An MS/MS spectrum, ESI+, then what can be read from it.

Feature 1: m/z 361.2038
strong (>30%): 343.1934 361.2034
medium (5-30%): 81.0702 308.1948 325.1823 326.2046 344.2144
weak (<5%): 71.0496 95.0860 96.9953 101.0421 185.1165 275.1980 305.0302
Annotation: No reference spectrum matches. No formula scored well. Losses from the precursor: H2O to 343.1934. Small ions: 81.0702 C6H9+. It comes off at 573 s.

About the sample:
Species: Solanum
MS platform: Q Exactive Plus
Preparation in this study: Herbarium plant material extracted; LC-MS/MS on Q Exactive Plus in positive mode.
Method: positive mode, Q Exactive Plus
Material: herbarium plant specimen
Title: RFA Herbarium Solanum samples 2018
Keywords: Solanum, Herbarium
Accession: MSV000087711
